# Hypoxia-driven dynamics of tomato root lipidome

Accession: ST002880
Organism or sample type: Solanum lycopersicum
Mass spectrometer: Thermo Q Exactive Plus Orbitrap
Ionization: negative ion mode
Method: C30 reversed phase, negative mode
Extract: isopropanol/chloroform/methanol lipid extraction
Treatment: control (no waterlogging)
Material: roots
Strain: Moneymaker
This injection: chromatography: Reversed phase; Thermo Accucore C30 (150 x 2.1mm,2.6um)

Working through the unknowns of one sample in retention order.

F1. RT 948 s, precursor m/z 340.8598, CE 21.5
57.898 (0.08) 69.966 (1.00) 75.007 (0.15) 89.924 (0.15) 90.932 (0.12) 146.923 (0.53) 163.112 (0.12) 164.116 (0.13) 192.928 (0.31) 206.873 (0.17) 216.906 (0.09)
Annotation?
Likely inorganic or metal-containing ion. Confidence 0.65. The spectrum may be mixed.

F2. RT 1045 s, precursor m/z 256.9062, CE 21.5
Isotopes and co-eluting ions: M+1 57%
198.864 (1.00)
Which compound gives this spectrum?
Likely inorganic or metal-containing ion. A better scan would help confirm this. Confidence 0.78.

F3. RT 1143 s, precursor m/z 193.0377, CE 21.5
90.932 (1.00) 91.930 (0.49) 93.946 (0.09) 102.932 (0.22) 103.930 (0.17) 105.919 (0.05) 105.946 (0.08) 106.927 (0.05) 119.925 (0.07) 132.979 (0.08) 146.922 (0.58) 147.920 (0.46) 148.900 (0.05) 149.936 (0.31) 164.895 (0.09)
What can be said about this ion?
Likely inorganic or metal-containing ion. Confidence 0.80. The spectrum may be mixed.

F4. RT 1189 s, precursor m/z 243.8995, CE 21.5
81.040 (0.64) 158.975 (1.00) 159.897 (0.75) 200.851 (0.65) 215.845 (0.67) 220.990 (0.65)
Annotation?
Likely inorganic or metal-containing ion. Confidence 0.65.

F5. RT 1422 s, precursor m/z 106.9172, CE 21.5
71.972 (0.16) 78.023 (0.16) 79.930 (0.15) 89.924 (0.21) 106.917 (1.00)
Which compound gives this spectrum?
Likely inorganic or metal-containing ion. Confidence 0.65.

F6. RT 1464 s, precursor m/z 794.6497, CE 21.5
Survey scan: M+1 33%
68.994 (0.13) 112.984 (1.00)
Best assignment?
Tentative composition C45H89NNaO8-. Another ion of the same compound would help confirm this.

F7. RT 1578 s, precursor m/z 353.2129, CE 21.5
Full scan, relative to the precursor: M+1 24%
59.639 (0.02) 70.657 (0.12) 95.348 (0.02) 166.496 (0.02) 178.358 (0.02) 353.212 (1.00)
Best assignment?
Tentative composition C23H29O3-. A better scan would help confirm this.

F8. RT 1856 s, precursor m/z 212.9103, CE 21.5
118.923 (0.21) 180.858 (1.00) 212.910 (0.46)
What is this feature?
Likely inorganic or metal-containing ion. Confidence 0.80. The spectrum may be mixed.

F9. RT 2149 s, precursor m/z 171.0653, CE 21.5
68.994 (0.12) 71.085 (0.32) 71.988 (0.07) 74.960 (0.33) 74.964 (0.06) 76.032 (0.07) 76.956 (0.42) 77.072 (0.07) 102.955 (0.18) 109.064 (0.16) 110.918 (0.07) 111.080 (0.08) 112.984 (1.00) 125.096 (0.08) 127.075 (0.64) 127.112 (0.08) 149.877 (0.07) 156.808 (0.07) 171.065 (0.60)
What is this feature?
Neutral losses: CO2 to 127.075. The spectrum may be mixed.

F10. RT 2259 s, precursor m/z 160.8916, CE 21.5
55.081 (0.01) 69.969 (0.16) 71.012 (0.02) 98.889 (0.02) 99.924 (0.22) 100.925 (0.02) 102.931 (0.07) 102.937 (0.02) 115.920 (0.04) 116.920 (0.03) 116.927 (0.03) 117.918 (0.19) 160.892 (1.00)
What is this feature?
Likely inorganic or metal-containing ion. Confidence 0.80. The spectrum may be mixed.

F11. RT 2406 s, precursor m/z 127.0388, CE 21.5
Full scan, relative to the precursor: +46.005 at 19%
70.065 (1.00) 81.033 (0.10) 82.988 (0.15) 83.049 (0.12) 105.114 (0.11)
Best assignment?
Neutral losses: CO2 to 83.049.

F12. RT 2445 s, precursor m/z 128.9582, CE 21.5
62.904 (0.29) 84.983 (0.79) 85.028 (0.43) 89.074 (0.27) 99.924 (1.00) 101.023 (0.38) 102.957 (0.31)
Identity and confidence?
Likely inorganic or metal-containing ion. Confidence 0.80. The spectrum may be mixed.

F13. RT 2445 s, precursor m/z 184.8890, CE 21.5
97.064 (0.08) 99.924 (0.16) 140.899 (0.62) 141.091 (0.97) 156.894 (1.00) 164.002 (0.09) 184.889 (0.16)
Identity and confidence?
Neutral losses: CO to 156.894, CO2 to 140.899. The spectrum may be mixed.
